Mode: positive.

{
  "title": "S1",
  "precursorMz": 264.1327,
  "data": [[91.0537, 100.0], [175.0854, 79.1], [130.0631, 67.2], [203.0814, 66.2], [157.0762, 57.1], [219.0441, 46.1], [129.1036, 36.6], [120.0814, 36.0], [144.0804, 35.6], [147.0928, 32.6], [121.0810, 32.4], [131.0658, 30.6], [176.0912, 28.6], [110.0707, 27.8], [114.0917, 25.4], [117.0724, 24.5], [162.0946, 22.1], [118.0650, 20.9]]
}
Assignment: Low-mass fragments fit 144.0804 C10H10N+, 120.0814 C8H10N+, 118.0650 C8H8N+, 114.0917 C6H12NO+, 110.0707 C5H8N3+, 91.0537 C7H7+. Possible markers: 120.0814 (phenylalanine immonium), 110.0707 (histidine immonium), 91.0537 (benzyl or tropylium). No formula scored well. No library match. tR 1.2 min.

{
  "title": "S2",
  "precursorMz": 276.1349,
  "data": [[120.0805, 100.0, "C8H10N+ (C6H8N2O3 lost)"], [231.1127, 21.1, "C13H15N2O2+ (CH3NO lost)"], [186.0920, 13.0, "C12H12NO+ (C2H6N2O2 lost)"], [136.0751, 12.0, "C8H10NO+ (C6H8N2O2 lost)"], [110.0706, 9.3, "C5H8N3+ (C9H10O3 lost)"], [121.0853, 8.5], [187.0964, 8.1], [84.0431, 7.7], [129.1014, 7.7, "C6H13N2O+ (C8H5NO2 lost)"], [103.0546, 7.6, "C8H7+ (C6H11N3O3 lost)"], [259.1425, 7.6], [91.0543, 7.0, "C7H7+ (C7H11N3O3 lost)"], [259.1078, 6.2, "C14H15N2O3+ (NH3 lost)"], [118.0643, 5.8, "C8H8N+ (C6H10N2O3 lost)"], [130.0657, 5.6, "C9H8N+ (C5H10N2O3 lost)"], [168.0804, 5.6, "C12H10N+ (C2H8N2O3 lost)"], [146.0608, 5.5], [167.0930, 5.4]]
}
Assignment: Tentatively Cyclo(S-Phe-S-Gln), NC(=O)CCC1NC(=O)C(Cc2ccccc2)NC1=O or a related isomer (C14H17N3O3, [M+H]+). Likely class: Carboxylic acids and derivatives. Confidence 0.60. tR 1.2 min.
Candidates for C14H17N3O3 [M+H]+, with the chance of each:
- Cyclo(S-Phe-S-Gln), NC(=O)CCC1NC(=O)C(Cc2ccccc2)NC1=O: 0.60
- something else: 0.40

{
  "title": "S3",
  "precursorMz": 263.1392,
  "data": [[91.0537, 100.0, "C7H7+ (C7H12N2O3 lost)"], [130.0645, 76.7, "C9H8N+ (C5H11NO3 lost)"], [175.0869, 61.1, "C10H11N2O+ (C4H8O2 lost)"], [203.0811, 48.4, "C11H11N2O2+ (C3H8O lost)"], [120.0817, 43.5], [157.0757, 42.5, "C10H9N2+ (C4H10O3 lost)"], [197.1259, 30.7], [158.0599, 25.9, "C10H8NO+ (C4H11NO2 lost)"], [86.0961, 23.4, "C5H12N+ (C9H7NO3 lost)"], [143.0369, 19.6, "C9H5NO+•"], [110.0724, 18.7], [92.0579, 18.4], [169.1311, 16.4], [245.0957, 14.6], [84.0441, 14.3, "C4H6NO+ (C10H13NO2 lost)"], [94.0516, 14.1, "C5H6N2+•"], [201.0344, 13.6], [97.0650, 13.4, "C6H9O+ (C8H10N2O2 lost)"]]
}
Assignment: Tentative composition C14H19N2O3+. This scan alone may not settle the call. Confidence 0.70. tR 1.3 min.

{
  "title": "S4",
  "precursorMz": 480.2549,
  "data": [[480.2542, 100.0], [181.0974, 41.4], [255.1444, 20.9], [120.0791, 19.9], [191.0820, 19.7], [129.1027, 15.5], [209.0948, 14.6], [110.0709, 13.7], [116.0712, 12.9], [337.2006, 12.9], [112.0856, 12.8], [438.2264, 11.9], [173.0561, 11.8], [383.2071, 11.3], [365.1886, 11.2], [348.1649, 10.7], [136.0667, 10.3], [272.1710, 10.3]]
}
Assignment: Low-mass fragments fit 129.1027 C6H13N2O+, 116.0712 C5H10NO2+. No formula scored well. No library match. tR 1.3 min.

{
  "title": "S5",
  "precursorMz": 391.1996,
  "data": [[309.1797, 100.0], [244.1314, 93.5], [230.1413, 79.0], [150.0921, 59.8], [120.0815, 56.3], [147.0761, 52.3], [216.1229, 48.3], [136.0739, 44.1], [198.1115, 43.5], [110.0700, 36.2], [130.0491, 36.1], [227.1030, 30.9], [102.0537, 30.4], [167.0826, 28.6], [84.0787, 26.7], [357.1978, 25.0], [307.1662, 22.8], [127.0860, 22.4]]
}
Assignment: Low-mass fragments fit 147.0761 C5H11N2O3+, 130.0491 C5H8NO3+, 120.0815 C8H10N+. Possible markers: 120.0815 (phenylalanine immonium). No formula scored well. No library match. tR 1.3 min.

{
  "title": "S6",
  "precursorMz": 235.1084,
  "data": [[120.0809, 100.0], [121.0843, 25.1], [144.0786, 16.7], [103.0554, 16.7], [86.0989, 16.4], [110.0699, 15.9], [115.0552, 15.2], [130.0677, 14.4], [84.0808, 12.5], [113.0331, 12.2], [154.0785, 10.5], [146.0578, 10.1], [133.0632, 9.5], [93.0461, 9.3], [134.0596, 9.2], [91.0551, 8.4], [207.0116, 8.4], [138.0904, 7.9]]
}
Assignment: C12H15N2O3+; most likely C12H14N2O3 as [M+H]+. No structure assigned. tR 1.4 min.

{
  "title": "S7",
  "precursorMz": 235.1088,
  "data": [[120.0804, 100.0, "C8H10N+ (C4H5NO3 lost)"], [103.0539, 28.9, "C8H7+ (C4H8N2O3 lost)"], [130.0650, 22.9, "C9H8N+ (C3H7NO3 lost)"], [114.0411, 18.1], [146.0607, 17.6, "C9H8NO+ (C3H7NO2 lost)"], [121.0843, 17.2], [132.0799, 17.0, "C9H10N+ (C3H5NO3 lost)"], [144.0823, 15.4], [113.0334, 12.8, "C4H5N2O2+ (C8H10O lost)"], [152.0713, 12.7, "C8H10NO2+ (C4H5NO lost)"], [91.0531, 12.1, "C7H7+ (C5H8N2O3 lost)"], [164.0739, 11.5], [84.0782, 11.3], [160.0771, 11.2], [149.0722, 10.6], [120.0538, 9.9], [172.0274, 9.9], [117.0710, 9.8]]
}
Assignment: Composition C12H15N2O3+; not identified further. This scan alone may not settle the call. Confidence 0.93. tR 1.4 min.

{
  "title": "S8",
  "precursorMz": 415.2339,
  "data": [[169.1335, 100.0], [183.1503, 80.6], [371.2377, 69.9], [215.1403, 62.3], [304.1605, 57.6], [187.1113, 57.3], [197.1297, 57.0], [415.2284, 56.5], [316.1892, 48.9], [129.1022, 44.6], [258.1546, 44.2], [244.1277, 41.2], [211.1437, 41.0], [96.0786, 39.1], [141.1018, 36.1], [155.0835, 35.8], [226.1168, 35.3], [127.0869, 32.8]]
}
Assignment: Low-mass fragments fit 127.0869 C6H11N2O+. No formula scored well. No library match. tR 1.4 min.

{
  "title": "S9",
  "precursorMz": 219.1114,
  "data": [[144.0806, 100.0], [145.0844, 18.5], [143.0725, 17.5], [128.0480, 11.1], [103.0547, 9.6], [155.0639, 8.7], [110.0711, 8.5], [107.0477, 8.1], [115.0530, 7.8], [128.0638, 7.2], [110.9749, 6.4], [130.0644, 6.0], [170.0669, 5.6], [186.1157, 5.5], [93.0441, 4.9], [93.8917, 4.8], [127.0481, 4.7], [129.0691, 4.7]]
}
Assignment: Mass differences fit C3H9NO2 to 128.0480. Low-mass fragments fit 144.0806 C10H10N+, 130.0644 C9H8N+, 103.0547 C8H7+. Candidate ion formulas, none certain: C12H15N2O2+ (score 0.24, explains 43%). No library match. tR 1.6 min.

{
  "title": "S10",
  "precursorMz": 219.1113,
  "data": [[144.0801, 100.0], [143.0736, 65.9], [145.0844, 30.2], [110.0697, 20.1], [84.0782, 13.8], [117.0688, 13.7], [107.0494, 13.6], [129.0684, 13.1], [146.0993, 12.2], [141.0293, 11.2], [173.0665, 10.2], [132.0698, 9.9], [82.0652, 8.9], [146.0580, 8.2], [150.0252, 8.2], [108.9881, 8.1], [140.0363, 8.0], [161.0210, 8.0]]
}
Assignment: Mass differences fit C2H5NO2 to 144.0801. Low-mass fragments fit 144.0801 C10H10N+, 117.0688 C9H9+, 107.0494 C7H7O+, 82.0652 C5H8N+. No formula scored well. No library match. tR 1.6 min.

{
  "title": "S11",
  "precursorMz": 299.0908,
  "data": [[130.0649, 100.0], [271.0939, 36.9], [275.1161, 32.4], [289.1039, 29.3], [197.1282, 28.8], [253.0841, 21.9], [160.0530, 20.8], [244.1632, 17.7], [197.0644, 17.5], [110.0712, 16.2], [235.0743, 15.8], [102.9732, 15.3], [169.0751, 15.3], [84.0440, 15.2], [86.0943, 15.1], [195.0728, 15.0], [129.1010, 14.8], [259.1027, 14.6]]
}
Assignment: Mass differences fit CH2O2 to 253.0841, CH2O2 + H2O to 235.0743. Low-mass fragments fit 130.0649 C9H8N+, 84.0440 C4H6NO+. Possible markers: 130.0649 (indole methylene), 84.0440 (glutamate or glutamine fragment). No formula scored well. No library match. tR 1.6 min.

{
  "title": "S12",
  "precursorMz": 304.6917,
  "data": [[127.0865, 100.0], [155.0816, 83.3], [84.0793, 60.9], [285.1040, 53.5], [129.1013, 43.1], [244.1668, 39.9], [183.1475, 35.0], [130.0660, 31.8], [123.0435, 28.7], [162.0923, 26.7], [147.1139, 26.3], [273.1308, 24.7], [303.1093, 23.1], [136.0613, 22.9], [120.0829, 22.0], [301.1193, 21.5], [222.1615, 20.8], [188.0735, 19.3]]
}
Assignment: No formula scored well. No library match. tR 1.7 min.

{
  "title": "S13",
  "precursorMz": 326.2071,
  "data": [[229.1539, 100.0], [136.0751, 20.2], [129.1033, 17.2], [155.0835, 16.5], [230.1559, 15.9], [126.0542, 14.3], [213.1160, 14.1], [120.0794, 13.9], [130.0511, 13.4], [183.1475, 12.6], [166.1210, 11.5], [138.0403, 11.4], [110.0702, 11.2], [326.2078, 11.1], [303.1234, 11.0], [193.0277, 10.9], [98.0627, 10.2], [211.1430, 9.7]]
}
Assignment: Tentative composition C16H28N3O4+. tR 1.7 min.

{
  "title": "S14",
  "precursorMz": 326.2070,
  "data": [[229.1551, 100.0, "C11H21N2O3+ (C5H7NO lost)"], [230.1572, 13.9], [110.0697, 11.6], [326.2039, 10.7, "precursor"], [98.0585, 9.1], [183.1512, 6.5], [231.1259, 6.0], [167.0871, 5.5], [129.1036, 5.3], [84.0793, 5.2], [188.0309, 5.1], [282.1447, 4.9, "C13H20N3O4+ (C3H8 lost)"], [159.0969, 4.9], [213.1138, 4.9], [143.0794, 4.6], [305.0324, 4.5], [85.0287, 4.5, "C4H5O2+"], [242.0418, 4.5]]
}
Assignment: C16H28N3O4+; most likely C16H27N3O4 as [M+H]+. No structure assigned. This scan alone may not settle the call. Confidence 0.81. tR 1.8 min.
Candidates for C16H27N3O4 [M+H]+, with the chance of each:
- Pro-Pro-Ile, CCC(C)C(NC(=O)C1CCCN1C(=O)C1CCCN1)C(=O)O: 0.15
- Pro-Pro-Leu, CC(C)CC(NC(=O)C1CCCN1C(=O)C1CCCN1)C(=O)O: 0.14
- CC(C)C(NC(=O)C1CCN(C(=O)C2CCCN2)CC1)C(=O)O: 0.06
- something else: 0.65

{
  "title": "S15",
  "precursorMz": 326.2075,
  "data": [[229.1546, 100.0, "C11H21N2O3+ (C5H7NO lost)"], [98.0587, 10.5], [230.1574, 10.0], [326.2053, 8.3, "precursor"], [130.0897, 6.2], [136.0603, 5.1, "C4H10NO4+ (C12H18N2 lost)"], [130.0660, 4.7], [110.0703, 4.7, "C5H8N3+"], [120.0776, 4.6], [181.0921, 4.6], [155.1193, 4.5], [136.0760, 4.4, "C8H10NO+ (C8H18N2O3 lost)"], [129.1015, 4.3, "C6H13N2O+ (C10H15NO3 lost)"], [116.0702, 4.2, "C5H10NO2+"], [297.1893, 4.0], [195.1112, 3.9], [126.0558, 3.8], [84.9573, 3.7]]
}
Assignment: Tentatively Pro-Pro-Ile, CCC(C)C(NC(=O)C1CCCN1C(=O)C1CCCN1)C(=O)O or a related isomer (C16H27N3O4, [M+H]+). Likely class: Polypeptides. Confidence 0.50. tR 1.8 min.
Candidates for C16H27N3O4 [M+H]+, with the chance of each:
- Pro-Pro-Ile, CCC(C)C(NC(=O)C1CCCN1C(=O)C1CCCN1)C(=O)O: 0.12
- Pro-Pro-Leu, CC(C)CC(NC(=O)C1CCCN1C(=O)C1CCCN1)C(=O)O: 0.03
- something else: 0.85

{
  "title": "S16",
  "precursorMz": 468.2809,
  "data": [[181.0978, 100.0, "C9H13N2O2+"], [468.2785, 78.9, "precursor"], [209.0932, 60.6, "C13H11N3+•"], [147.1131, 55.0, "C6H15N2O2+"], [129.1022, 43.9, "C6H13N2O+"], [130.0851, 27.8], [260.1974, 20.3, "C12H26N3O3+"], [136.0744, 19.0, "C6H8N4+•"], [155.0819, 17.7, "C7H11N2O2+"], [197.1269, 16.1], [229.1543, 15.0, "C11H21N2O3+"], [110.0704, 13.9, "C5H8N3+"], [130.1039, 11.5], [84.0807, 10.9, "C5H10N+"], [86.0963, 10.7, "C5H12N+"], [182.1016, 10.5], [127.0884, 10.0], [201.1228, 9.9, "C9H17N2O3+"]]
}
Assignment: Tentative composition C22H38N5O6+. This scan alone may not settle the call. Confidence 0.77. tR 1.9 min.
Candidates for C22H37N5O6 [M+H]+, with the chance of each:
- CC(C)CC(NC(=O)C1CCCN1C(=O)C1CCC(=O)N1)C(=O)NC(CCCCN)C(=O)O (in silico): 0.08
- CC(C)CC(NC(=O)C(CCCCN)NC(=O)C1CCCN1C(=O)C1CCC(=O)N1)C(=O)O (in silico): 0.03
- something else: 0.89

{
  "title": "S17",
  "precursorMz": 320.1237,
  "data": [[188.0714, 100.0, "C11H10NO2+ (C4H8N2O3 lost)"], [146.0598, 67.3, "C9H8NO+ (C6H10N2O4 lost)"], [159.0918, 36.7, "C10H11N2+ (C5H7NO5 lost)"], [189.0759, 33.4], [170.0600, 32.5, "C11H8NO+ (C4H10N2O4 lost)"], [144.0820, 31.8], [84.0808, 31.0, "C5H10N+"], [129.1025, 29.0, "C6H13N2O+ (C9H5NO4 lost)"], [120.0801, 27.5, "C8H10N+"], [173.0897, 25.6], [130.0657, 24.2, "C9H8N+ (C6H10N2O5 lost)"], [158.0844, 22.3, "C10H10N2+•"], [169.0833, 21.5, "C7H11N3O2+•"], [110.0710, 17.9, "C5H8N3+"], [118.0677, 17.9], [161.0740, 17.5], [227.1216, 17.5], [132.0826, 17.3]]
}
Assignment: C15H18N3O5+; most likely C15H17N3O5 as [M+H]+. No structure assigned. Likely class: Carboxylic acids and derivatives. Confidence 0.83. tR 1.9 min.
Candidates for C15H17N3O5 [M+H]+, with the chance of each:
- O=C(CCC(=O)NC(Cc1c[nH]c2ccccc12)C(=O)O)NO: 0.14
- Tryptophyl-Aspartate, NC(Cc1c[nH]c2ccccc12)C(=O)NC(CC(=O)O)C(=O)O: 0.07
- aspartyltryptophan, NC(CC(=O)O)C(=O)NC(Cc1c[nH]c2ccccc12)C(=O)O: 0.06
- NC(CC(=O)NC(Cc1c[nH]c2ccccc12)C(=O)O)C(=O)O: 0.05
- NC(=O)CC(NC(Cc1c[nH]c2ccccc12)C(=O)O)C(=O)O: 0.04
- something else: 0.64

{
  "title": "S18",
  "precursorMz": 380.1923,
  "data": [[221.1051, 100.0, "C12H15NO3+•"], [110.0709, 88.4, "C5H8N3+"], [176.0829, 61.5, "C11H12O2+•"], [249.0973, 55.3, "C11H13N4O3+ (C6H13NO2 lost)"], [166.0616, 20.8, "C7H8N3O2+"], [231.0980, 20.0, "C9H15N2O5+ (C8H11N3 lost)"], [222.1059, 19.9], [204.0785, 19.1, "C12H12O3+•"], [188.0743, 17.8], [138.0664, 14.6, "C6H8N3O+"], [120.0842, 14.5], [86.0985, 14.3], [147.1127, 13.1, "C6H15N2O2+"], [181.0622, 12.2, "C11H7N3+•"], [380.1890, 11.8, "precursor"], [98.0986, 11.7], [153.1015, 11.7, "C8H13N2O+"], [279.1414, 11.4]]
}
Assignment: C17H26N5O5+; most likely C17H25N5O5 as [M+H]+. No structure assigned. Confidence 0.80. tR 1.9 min.
Candidates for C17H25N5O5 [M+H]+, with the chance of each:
- COC(=O)C(NC(=O)C(Cc1cnc[nH]1)NC(=O)C1CCC(=O)N1)C(C)C (in silico): 0.08
- CC(C)CC(NC(=O)C(Cc1cnc[nH]1)NC(=O)C1CCC(=O)N1)C(=O)O (in silico): 0.06
- CCC(C)C(NC(=O)C(Cc1cnc[nH]1)NC(=O)C1CCC(=O)N1)C(=O)O (in silico): 0.05
- something else: 0.81

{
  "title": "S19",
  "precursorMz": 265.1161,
  "data": [[120.0798, 100.0, "C8H10N+ (C3H8NNaO4 lost)"], [103.0536, 40.5, "C8H7+ (C3H11N2NaO4 lost)"], [146.0955, 29.0, "C10H12N+ (CH6NNaO4 lost)"], [121.0812, 17.5], [91.0551, 14.1], [130.0644, 13.5, "C9H8N+ (C2H10NNaO4 lost)"], [175.0891, 11.3], [93.0724, 10.8], [116.0700, 9.9, "C5H10NO2+ (C6H8NNaO2 lost)"], [118.0654, 9.1, "C8H8N+ (C3H10NNaO4 lost)"], [104.0539, 9.0], [181.0988, 8.0], [105.0690, 7.7, "C8H9+ (C3H9N2NaO4 lost)"], [84.0794, 7.5], [107.0480, 7.4, "C7H7O+ (C4H11N2NaO3 lost)"], [119.0482, 7.2, "C8H7O+ (C3H11N2NaO3 lost)"], [147.0936, 7.2], [114.0537, 6.8]]
}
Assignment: Tentative composition C11H18N2NaO4+. Another ion of the same compound would help confirm this. Confidence 0.79. tR 2.0 min.

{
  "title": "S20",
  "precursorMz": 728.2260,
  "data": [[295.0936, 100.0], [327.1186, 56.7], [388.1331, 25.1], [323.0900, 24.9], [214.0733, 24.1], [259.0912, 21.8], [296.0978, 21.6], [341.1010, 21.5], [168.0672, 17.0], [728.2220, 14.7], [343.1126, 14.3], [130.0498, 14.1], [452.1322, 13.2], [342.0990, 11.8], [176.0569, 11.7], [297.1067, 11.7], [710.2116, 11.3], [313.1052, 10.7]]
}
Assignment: Mass differences fit H2O to 710.2116. Low-mass fragments fit 130.0498 C5H8NO3+. No formula scored well. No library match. tR 2.0 min.

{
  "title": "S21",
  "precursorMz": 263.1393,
  "data": [[120.0807, 100.0, "C8H10N+ (C6H9NO3 lost)"], [91.0533, 20.7, "C7H7+ (C7H12N2O3 lost)"], [116.0698, 18.3, "C5H10NO2+ (C9H9NO lost)"], [146.0963, 15.9, "C10H12N+ (C4H7NO3 lost)"], [130.0647, 10.3, "C9H8N+ (C5H11NO3 lost)"], [103.0538, 9.8, "C8H7+ (C6H12N2O3 lost)"], [121.0835, 8.7], [175.1137, 8.4], [175.0892, 8.4], [118.0642, 7.4, "C8H8N+ (C6H11NO3 lost)"], [84.0436, 6.6, "C4H6NO+ (C10H13NO2 lost)"], [226.9209, 6.4], [210.1237, 6.1], [146.0546, 5.6], [147.0957, 5.3], [157.0740, 5.1], [123.0581, 5.0], [176.1156, 5.0]]
}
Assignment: C14H19N2O3+; most likely C14H18N2O3 as [M+H]+. No structure assigned. Likely class: Carboxylic acids and derivatives. Confidence 0.82. tR 2.0 min.

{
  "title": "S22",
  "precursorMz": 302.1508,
  "data": [[188.0706, 100.0, "C11H10NO2+ (C5H10N2O lost)"], [130.0639, 91.1, "C9H8N+ (C7H12N2O3 lost)"], [127.0858, 78.6, "C6H11N2O+ (C10H9NO2 lost)"], [144.0795, 53.0, "C10H10N+ (C6H10N2O3 lost)"], [156.0784, 37.9], [181.0948, 37.9], [170.0673, 32.5, "C7H10N2O3+•"], [183.1504, 32.3], [154.0254, 31.5, "C5H4N3O3+ (C11H16 lost)"], [136.0761, 30.3, "C8H10NO+ (C8H10N2O2 lost)"], [214.0974, 29.6, "C12H12N3O+ (C4H8O2 lost)"], [131.0715, 29.3], [120.0798, 29.1, "C8H10N+ (C8H10N2O3 lost)"], [86.0931, 26.1], [146.0591, 26.1, "C9H8NO+ (C7H12N2O2 lost)"], [141.1025, 25.9, "C7H13N2O+ (C9H7NO2 lost)"], [295.1003, 25.4], [228.0452, 25.1]]
}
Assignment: Tentative composition C16H20N3O3+. This scan alone may not settle the call. Confidence 0.72. tR 2.0 min.

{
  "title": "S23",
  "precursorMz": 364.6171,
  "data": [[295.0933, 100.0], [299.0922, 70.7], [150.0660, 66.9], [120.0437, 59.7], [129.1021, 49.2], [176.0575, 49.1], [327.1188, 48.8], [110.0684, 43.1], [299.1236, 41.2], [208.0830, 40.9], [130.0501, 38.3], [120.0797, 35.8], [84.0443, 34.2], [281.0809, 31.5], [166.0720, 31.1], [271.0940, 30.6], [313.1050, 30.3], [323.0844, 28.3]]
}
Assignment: Low-mass fragments fit 130.0501 C5H8NO3+, 84.0443 C4H6NO+. Possible markers: 84.0443 (glutamate or glutamine fragment). No formula scored well. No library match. tR 2.1 min.

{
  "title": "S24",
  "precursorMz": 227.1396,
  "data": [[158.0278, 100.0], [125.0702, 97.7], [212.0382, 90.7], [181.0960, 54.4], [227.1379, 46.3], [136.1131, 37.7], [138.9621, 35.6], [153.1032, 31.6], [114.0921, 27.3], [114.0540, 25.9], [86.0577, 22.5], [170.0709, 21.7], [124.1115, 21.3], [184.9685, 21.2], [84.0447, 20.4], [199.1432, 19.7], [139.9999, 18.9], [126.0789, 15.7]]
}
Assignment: Tentative composition C11H19N2O3+. This scan alone may not settle the call. Much of the strong signal is not assigned to this ion. tR 2.1 min.

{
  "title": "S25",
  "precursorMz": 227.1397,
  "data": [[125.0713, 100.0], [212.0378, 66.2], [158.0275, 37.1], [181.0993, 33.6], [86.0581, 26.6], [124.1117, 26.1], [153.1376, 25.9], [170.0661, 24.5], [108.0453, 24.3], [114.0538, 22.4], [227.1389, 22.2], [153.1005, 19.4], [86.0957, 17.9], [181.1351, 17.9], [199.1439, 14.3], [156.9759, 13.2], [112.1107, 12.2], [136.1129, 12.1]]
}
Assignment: Tentative composition C11H19N2O3+. This spectrum alone may not be enough to confirm it. tR 2.1 min.

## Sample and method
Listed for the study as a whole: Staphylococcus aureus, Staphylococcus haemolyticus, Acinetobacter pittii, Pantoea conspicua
Mass spectrometer: maXis
Study design: Bacterial isolates from the International Space Station were extracted with 50% methanol and profiled by C18 LC-MS/MS in positive mode. The study pairs metabolomic data with metagenomes of each isolate. Runs include isolate samples, solvent and resuspension buffer blanks.
Preparation in this study: 50% MeOH extraction of bacterial isolates; C18 reversed-phase UHPLC, Bruker maXis Impact QTOF, positive mode LC-MS/MS, 5 uL injection.
This injection: material: bacterial isolate extract; extract: 50% methanol; method: C18 reversed phase, positive mode, maXis Impact
Project: Metabolome vs Metagenome Project
